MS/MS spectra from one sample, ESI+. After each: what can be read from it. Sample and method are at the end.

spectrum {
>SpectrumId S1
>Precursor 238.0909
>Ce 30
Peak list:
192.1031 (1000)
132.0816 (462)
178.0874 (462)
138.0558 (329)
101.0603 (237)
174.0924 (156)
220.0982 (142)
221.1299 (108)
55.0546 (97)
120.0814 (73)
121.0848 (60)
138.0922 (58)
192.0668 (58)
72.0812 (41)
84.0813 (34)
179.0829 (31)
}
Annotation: Ion formula probably C11H13N2O4+. The selected precursor is its M+1 isotope peak. Estimated probability 0.70.

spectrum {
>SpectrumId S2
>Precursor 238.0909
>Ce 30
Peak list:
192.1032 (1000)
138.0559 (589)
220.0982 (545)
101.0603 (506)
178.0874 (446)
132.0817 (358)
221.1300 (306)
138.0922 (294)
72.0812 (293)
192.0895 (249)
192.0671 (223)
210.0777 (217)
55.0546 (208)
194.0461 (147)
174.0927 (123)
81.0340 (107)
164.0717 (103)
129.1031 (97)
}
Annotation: Ion formula probably C11H13N2O4+. The selected precursor is its M+1 isotope peak. Estimated probability 0.77.

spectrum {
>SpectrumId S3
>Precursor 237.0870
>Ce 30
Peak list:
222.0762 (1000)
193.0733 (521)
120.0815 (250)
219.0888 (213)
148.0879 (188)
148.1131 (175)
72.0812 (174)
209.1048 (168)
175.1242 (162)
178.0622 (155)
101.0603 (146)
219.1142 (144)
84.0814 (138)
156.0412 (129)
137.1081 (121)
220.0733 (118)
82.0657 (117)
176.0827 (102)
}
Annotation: Ion formula probably C11H13N2O4+. This scan alone may not settle the call.

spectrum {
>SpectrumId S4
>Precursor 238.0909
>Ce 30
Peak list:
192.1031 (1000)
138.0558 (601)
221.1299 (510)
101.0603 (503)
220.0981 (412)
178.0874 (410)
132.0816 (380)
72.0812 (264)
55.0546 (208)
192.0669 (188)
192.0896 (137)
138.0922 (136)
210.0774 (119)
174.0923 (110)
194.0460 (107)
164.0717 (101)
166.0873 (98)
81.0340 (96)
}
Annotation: Ion formula probably C11H13N2O4+. The selected precursor is its M+1 isotope peak. Estimated probability 0.77.

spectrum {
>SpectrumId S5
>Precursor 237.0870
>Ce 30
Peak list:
120.0814 (1000) C8H10N+
222.0760 (86)
219.1134 (58)
86.0969 (42)
193.0732 (40)
84.0812 (33)
}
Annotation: Ion formula probably C11H13N2O4+. This scan alone may not settle the call. Estimated probability 0.76.

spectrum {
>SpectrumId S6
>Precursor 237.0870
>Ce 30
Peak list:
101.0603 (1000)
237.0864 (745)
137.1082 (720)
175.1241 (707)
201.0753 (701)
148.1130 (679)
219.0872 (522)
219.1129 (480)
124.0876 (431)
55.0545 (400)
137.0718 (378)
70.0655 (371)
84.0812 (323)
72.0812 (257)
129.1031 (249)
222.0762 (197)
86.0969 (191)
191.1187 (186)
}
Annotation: Ion formula probably C11H13N2O4+. This scan alone may not settle the call.

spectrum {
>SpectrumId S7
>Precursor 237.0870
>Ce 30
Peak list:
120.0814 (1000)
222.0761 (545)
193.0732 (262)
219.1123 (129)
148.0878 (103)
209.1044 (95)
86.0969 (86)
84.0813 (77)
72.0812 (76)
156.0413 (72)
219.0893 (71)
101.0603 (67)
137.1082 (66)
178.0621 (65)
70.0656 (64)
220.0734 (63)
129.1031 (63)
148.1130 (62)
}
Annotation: Ion formula probably C11H13N2O4+. This scan alone may not settle the call.

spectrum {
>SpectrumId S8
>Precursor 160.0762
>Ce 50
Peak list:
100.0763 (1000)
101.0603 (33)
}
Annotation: The ion is C10H10NO+.

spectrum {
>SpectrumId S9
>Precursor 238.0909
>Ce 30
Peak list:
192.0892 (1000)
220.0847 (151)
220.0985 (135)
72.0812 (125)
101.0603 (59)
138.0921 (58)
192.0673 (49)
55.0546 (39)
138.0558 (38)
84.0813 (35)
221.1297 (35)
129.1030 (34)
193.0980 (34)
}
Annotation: Fragments with one fitting formula: 138.0921 C8H12NO+, 101.0603 C5H9O2+, 72.0812 C4H10N+.

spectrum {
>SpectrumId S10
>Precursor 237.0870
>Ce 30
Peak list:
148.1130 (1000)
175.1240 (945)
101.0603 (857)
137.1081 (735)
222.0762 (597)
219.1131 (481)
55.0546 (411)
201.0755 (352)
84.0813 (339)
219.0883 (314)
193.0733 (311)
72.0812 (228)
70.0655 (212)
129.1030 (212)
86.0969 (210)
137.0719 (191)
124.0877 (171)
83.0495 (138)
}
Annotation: Ion formula probably C11H13N2O4+. This scan alone may not settle the call.

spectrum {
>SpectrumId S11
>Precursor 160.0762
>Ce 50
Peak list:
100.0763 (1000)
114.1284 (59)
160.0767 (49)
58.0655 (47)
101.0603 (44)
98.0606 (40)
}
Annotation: The ion is C10H10NO+.

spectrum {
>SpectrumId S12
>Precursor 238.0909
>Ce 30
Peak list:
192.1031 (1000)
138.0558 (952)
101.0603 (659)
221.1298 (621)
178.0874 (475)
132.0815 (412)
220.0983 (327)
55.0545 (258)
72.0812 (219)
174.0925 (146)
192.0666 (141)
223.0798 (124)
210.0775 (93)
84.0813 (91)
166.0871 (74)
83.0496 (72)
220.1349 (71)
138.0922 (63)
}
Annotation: Ion formula probably C11H13N2O4+. The selected precursor is its M+1 isotope peak. Estimated probability 0.72.

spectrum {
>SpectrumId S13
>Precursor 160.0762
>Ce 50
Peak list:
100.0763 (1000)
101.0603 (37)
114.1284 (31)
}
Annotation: The ion is C10H10NO+.

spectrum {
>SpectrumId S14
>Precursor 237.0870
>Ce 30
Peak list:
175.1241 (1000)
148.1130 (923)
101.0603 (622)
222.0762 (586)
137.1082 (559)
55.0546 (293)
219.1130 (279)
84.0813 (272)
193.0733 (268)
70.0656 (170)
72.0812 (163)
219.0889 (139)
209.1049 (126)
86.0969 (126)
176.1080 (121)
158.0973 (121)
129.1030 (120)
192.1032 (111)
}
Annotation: Ion formula probably C11H13N2O4+. This scan alone may not settle the call.

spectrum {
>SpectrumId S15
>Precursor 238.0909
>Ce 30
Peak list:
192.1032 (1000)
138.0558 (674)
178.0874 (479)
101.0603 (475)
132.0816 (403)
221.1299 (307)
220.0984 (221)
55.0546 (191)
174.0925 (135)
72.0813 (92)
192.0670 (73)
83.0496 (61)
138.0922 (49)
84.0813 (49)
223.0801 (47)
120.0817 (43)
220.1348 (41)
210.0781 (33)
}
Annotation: Ion formula probably C11H13N2O4+. The selected precursor is its M+1 isotope peak. Estimated probability 0.71.

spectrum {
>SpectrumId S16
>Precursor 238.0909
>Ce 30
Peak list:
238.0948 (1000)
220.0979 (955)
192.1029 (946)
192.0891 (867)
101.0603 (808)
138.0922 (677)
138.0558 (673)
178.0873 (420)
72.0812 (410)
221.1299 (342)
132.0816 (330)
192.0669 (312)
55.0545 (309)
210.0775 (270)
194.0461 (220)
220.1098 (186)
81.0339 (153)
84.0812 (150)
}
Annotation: Fragments with one fitting formula: 138.0922 C8H12NO+, 138.0558 C7H8NO2+, 132.0816 C9H10N+, 101.0603 C5H9O2+, 84.0812 C5H10N+, 81.0339 C5H5O+, 72.0812 C4H10N+, 55.0545 C4H7+.

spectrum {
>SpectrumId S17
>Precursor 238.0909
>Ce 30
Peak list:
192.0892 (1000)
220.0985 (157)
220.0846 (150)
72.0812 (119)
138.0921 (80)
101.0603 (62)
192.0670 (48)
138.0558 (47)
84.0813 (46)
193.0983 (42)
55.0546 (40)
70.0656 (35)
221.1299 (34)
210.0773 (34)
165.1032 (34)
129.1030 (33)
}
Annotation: Fragments with one fitting formula: 138.0921 C8H12NO+, 101.0603 C5H9O2+, 72.0812 C4H10N+.

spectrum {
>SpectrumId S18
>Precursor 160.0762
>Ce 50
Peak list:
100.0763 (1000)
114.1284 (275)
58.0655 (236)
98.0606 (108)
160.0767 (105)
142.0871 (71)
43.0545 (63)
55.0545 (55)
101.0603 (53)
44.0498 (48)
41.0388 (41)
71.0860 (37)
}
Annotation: The ion is C10H10NO+.

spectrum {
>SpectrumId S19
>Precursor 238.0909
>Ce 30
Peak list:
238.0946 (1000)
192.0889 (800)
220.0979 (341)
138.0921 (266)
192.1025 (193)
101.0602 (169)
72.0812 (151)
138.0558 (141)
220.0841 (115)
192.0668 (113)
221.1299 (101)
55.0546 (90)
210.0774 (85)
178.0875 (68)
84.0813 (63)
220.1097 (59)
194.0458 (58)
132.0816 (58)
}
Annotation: Fragments with one fitting formula: 138.0921 C8H12NO+, 138.0558 C7H8NO2+, 132.0816 C9H10N+, 101.0602 C5H9O2+, 84.0813 C5H10N+, 72.0812 C4H10N+, 55.0546 C4H7+.

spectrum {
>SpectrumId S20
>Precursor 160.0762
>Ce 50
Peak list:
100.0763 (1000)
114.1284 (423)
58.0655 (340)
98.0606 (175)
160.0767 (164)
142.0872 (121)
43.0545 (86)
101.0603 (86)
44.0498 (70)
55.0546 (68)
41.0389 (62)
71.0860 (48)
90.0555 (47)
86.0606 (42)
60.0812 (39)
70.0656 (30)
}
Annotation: The ion is C10H10NO+.

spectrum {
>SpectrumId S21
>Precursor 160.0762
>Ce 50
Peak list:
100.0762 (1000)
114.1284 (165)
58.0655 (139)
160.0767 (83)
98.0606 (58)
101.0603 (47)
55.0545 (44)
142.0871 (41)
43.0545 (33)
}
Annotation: The ion is C10H10NO+.

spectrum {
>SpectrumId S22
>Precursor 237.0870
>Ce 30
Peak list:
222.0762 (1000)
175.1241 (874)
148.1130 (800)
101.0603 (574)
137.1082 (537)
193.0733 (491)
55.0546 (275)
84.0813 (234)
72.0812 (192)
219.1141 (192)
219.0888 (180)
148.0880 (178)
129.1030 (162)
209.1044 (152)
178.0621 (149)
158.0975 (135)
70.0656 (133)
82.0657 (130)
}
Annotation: Ion formula probably C11H13N2O4+. This scan alone may not settle the call.

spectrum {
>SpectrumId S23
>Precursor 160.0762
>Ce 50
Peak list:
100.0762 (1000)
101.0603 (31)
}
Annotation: The ion is C10H10NO+.

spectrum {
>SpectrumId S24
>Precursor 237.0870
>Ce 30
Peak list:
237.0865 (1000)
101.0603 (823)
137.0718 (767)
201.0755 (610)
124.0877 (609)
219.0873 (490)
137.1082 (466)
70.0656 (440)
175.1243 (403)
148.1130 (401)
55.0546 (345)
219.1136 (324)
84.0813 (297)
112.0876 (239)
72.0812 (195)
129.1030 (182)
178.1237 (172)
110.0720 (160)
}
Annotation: Ion formula probably C11H13N2O4+. This scan alone may not settle the call.

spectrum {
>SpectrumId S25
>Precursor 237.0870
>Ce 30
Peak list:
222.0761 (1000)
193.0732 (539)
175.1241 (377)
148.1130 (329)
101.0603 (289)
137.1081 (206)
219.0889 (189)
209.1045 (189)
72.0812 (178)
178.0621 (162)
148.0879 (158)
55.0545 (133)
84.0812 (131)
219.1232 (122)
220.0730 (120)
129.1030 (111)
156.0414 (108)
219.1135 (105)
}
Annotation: Ion formula probably C11H13N2O4+. This scan alone may not settle the call.

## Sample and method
Acquired on: Thermo Orbitrap Exploris 480
Run details: extract: 50% methanol, C18 solid phase extraction; material: feces; clinical group: healthy control; chromatography: Reversed phase; CORTECS UPLC T3 (50 x 2.1mm, 1.6um); condition: Control
Data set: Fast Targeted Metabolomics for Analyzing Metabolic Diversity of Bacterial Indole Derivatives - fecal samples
